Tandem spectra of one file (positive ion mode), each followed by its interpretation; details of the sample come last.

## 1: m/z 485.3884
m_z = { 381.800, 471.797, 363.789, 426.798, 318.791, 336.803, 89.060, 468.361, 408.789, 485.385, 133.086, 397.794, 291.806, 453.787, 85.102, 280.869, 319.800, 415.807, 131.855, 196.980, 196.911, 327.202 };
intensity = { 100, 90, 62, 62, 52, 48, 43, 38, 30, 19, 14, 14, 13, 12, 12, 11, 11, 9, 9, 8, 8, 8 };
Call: Composition C24H54NO8+; not identified further. What was isolated is the M+1 isotope of that ion. Observed at 4.4 min.

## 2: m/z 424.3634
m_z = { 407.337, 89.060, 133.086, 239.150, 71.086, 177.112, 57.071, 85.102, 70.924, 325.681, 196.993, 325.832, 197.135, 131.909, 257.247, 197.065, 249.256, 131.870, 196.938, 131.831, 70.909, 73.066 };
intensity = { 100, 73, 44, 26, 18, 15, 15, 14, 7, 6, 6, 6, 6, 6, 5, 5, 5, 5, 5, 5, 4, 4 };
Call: Composition C22H50NO6+; not identified further. Likely class: Organooxygen compounds. Confidence 1.00. Observed at 4.3 min.
Peak formulas, by exact mass: 57.071 = C4H9+ | 71.086 = C5H11+ | 73.066 = C4H9O+ | 85.102 = C6H13+ | 239.150 = C10H23O6+ (C12H27N lost)

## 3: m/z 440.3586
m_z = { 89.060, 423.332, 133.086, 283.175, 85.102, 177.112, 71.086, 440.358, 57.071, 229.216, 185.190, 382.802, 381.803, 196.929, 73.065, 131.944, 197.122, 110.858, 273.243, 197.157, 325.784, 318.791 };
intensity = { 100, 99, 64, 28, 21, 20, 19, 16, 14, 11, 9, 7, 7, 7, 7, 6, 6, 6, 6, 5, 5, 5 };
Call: Tentatively CCCCCCCCCCOCCOCCOCCOCCOCCOCCO or a related isomer (C22H46O7, [M+NH4]+). Likely class: Organooxygen compounds. Confidence 0.50. Observed at 4.3 min.
Peak formulas, by exact mass: 57.071 = C4H9+ | 71.086 = C5H11+ | 73.065 = C4H9O+ | 85.102 = C6H13+ | 89.060 = C4H9O2+ | 133.086 = C6H13O3+ | 185.190 = C12H25O+ | 440.358 = precursor
Chance of each structure for C22H46O7 [M+NH4]+: CCCCCCCCCCOCCOCCOCCOCCOCCOCCO (0.50) | CCCCCC(CCC)COCCOCCOCCOCCOCCOCCO (0.04) | CCCCCCCC(C)COCCOCCOCCOCCOCCOCCO (0.04) | CC(C)CCCCCCCOCCOCCOCCOCCOCCOCCO (0.03) | not listed (0.39)

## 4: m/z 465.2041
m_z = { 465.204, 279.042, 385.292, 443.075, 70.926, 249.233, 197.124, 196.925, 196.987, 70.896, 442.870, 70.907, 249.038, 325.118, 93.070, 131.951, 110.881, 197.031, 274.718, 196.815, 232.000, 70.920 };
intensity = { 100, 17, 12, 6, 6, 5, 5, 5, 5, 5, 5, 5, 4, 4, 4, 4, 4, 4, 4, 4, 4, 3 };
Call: Best ion formula, uncertain: C26H34KO5+. This ion alone may not settle the call. Observed at 4.3 min.

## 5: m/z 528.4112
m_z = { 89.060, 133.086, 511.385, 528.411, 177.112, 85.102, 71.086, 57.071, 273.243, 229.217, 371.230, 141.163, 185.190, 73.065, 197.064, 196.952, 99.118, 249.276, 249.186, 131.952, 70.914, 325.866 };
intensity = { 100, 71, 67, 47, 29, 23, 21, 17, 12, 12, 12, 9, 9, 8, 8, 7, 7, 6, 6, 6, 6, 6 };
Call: Tentatively CCCCCCCCCCOCCOCCOCCOCCOCCOCCOCCOCCO or a related isomer (C26H54O9, [M+NH4]+). Likely class: Organooxygen compounds. Confidence 0.57. Observed at 4.5 min.
Peak formulas, by exact mass: 57.071 = C4H9+ | 71.086 = C5H11+ | 73.065 = C4H9O+ | 85.102 = C6H13+ | 89.060 = C4H9O2+ | 99.118 = C7H15+ | 133.086 = C6H13O3+ | 141.163 = C10H21+ | 177.112 = C8H17O4+ | 185.190 = C12H25O+ | 229.217 = C14H29O2+ | 249.186 = C16H25O2+ | 273.243 = C16H33O3+ | 371.230 = C16H35O9+ (C10H23N lost) | 511.385 = C26H55O9+ (NH3 lost) | 528.411 = precursor
Chance of each structure for C26H54O9 [M+NH4]+: CCCCCCCCCCOCCOCCOCCOCCOCCOCCOCCOCCO (0.57) | CC(C)CCCCCCCOCCOCCOCCOCCOCCOCCOCCOCCO (0.04) | not listed (0.39)

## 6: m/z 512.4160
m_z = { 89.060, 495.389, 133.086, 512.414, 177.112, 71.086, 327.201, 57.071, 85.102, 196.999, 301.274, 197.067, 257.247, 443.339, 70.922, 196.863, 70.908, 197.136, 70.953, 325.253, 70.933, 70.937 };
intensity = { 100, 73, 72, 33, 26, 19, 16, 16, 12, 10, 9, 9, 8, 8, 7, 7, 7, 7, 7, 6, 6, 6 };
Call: Tentatively Dodecylheptaglycol, CCCCCCCCCCCCOCCOCCOCCOCCOCCOCCOCCO or a related isomer (C26H54O8, [M+NH4]+). Likely class: Organooxygen compounds. Confidence 0.52. Observed at 4.4 min.
Peak formulas, by exact mass: 57.071 = C4H9+ | 71.086 = C5H11+ | 85.102 = C6H13+ | 89.060 = C4H9O2+ | 133.086 = C6H13O3+ | 177.112 = C8H17O4+ | 197.067 = C6H13O7+ | 512.414 = precursor
Chance of each structure for C26H54O8 [M+NH4]+: Dodecylheptaglycol, CCCCCCCCCCCCOCCOCCOCCOCCOCCOCCOCCO (0.48) | not listed (0.52)

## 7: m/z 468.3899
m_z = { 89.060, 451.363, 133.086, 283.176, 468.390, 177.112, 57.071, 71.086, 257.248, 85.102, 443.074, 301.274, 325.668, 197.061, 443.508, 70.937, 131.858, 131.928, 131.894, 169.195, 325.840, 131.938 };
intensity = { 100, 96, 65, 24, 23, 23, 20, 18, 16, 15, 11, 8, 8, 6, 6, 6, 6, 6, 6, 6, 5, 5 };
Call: Tentatively Hexaethylene glycol monododecyl ether, CCCCCCCCCCCCOCCOCCOCCOCCOCCOCCO or a related isomer (C24H50O7, [M+NH4]+). Likely class: Organooxygen compounds. Confidence 0.52. Observed at 4.3 min.
Peak formulas, by exact mass: 57.071 = C4H9+ | 71.086 = C5H11+ | 85.102 = C6H13+ | 283.176 = C12H27O7+ (C12H27N lost) | 468.390 = precursor
Chance of each structure for C24H50O7 [M+NH4]+: Hexaethylene glycol monododecyl ether, CCCCCCCCCCCCOCCOCCOCCOCCOCCOCCO (0.37) | not listed (0.63)

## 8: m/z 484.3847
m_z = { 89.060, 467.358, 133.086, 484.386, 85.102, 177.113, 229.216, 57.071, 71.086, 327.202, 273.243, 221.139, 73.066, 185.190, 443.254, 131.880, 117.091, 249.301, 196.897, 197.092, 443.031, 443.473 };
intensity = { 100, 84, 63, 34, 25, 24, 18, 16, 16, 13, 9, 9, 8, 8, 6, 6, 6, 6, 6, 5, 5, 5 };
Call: Tentatively CCCCCCCCCCOCCOCCOCCOCCOCCOCCOCCO or a related isomer (C24H50O8, [M+NH4]+). Likely class: Organooxygen compounds. Confidence 0.65. Observed at 4.4 min.
Peak formulas, by exact mass: 57.071 = C4H9+ | 71.086 = C5H11+ | 73.066 = C4H9O+ | 85.102 = C6H13+ | 89.060 = C4H9O2+ | 117.091 = C6H13O2+ | 133.086 = C6H13O3+ | 177.113 = C8H17O4+ | 185.190 = C12H25O+ | 221.139 = C10H21O5+ | 327.202 = C14H31O8+ (C10H23N lost) | 484.386 = precursor
Chance of each structure for C24H50O8 [M+NH4]+: CCCCCCCCCCOCCOCCOCCOCCOCCOCCOCCO (0.65) | not listed (0.35)

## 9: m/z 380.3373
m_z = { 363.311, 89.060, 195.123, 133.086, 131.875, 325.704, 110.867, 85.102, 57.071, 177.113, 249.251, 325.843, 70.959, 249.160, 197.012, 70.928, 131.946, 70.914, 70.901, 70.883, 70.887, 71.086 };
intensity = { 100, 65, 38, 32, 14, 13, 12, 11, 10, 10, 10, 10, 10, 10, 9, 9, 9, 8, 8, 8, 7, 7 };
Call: Composition C20H46NO5+; not identified further. Likely class: Organooxygen compounds. Confidence 1.00. Observed at 4.2 min.
Peak formulas, by exact mass: 57.071 = C4H9+ | 71.086 = C5H11+ | 85.102 = C6H13+ | 195.123 = C8H19O5+ (C12H27N lost)

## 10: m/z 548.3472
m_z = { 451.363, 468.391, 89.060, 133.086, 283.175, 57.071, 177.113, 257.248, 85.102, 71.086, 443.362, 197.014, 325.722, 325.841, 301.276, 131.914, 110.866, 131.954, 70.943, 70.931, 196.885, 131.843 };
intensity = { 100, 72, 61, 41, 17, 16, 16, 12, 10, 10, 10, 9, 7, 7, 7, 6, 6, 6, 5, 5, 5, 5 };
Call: Composition C24H54NO10S+; not identified further. Observed at 4.6 min.

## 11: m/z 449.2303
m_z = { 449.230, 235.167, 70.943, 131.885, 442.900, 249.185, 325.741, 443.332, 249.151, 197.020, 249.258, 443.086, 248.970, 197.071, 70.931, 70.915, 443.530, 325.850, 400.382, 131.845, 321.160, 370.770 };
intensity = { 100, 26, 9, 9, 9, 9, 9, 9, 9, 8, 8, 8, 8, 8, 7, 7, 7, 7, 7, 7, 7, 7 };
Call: Composition C26H34NaO5+; not identified further. This ion alone may not settle the call. Observed at 4.0 min.

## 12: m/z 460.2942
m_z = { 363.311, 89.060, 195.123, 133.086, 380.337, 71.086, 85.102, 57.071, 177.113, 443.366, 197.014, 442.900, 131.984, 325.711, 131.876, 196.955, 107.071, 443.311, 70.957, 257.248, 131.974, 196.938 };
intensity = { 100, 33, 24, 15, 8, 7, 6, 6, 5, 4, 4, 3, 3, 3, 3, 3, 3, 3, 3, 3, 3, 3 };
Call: Composition C20H46NO8S+; not identified further. Observed at 4.1 min.

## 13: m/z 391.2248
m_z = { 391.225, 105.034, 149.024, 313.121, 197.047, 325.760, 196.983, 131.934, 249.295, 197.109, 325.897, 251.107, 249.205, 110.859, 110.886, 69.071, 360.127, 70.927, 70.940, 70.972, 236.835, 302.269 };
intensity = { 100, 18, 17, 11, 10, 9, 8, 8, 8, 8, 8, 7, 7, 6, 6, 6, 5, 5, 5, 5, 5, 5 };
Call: Fragments with one fitting formula: 149.024 C8H5O3+, 69.071 C5H9+. Commonly read as 149.024 (phthalate), though other structures fit. Observed at 4.3 min.

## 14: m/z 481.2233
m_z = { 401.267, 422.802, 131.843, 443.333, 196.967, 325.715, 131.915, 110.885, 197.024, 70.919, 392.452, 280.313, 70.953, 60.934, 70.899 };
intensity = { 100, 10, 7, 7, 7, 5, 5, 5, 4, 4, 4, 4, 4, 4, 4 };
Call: Composition C20H42KO8S+; not identified further. This ion alone may not settle the call. Observed at 4.0 min.

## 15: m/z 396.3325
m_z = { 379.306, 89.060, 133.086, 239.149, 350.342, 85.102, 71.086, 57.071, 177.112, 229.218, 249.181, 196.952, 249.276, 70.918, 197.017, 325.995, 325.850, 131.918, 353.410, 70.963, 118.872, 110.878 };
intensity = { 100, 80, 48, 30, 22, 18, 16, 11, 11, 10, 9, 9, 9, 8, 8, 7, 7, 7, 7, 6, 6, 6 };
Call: Best ion formula, uncertain: C20H46NO6+. The call may need more than this one scan. Confidence 0.77. Observed at 4.3 min.
Peak formulas, by exact mass: 57.071 = C4H9+ | 71.086 = C5H11+ | 85.102 = C6H13+ | 89.060 = C4H9O2+ | 133.086 = C6H13O3+ | 177.112 = C8H17O4+
Chance of each structure for C20H42O6 [M+NH4]+: 2-[2-[2-[2-(2-decoxyethoxy)ethoxy]ethoxy]ethoxy]ethanol, CCCCCCCCCCOCCOCCOCCOCCOCCO (0.40) | CCCCC(C)CCCCOCCOCCOCCOCCOCCO (0.05) | CCCCCC(CCC)COCCOCCOCCOCCOCCO (0.03) | not listed (0.52)

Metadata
Species: Halapricum desulfurican
Instrument: Q Exactive
Sample metadata: material: archaeal cells, intact polar lipids; strain: HSR12-1
Study: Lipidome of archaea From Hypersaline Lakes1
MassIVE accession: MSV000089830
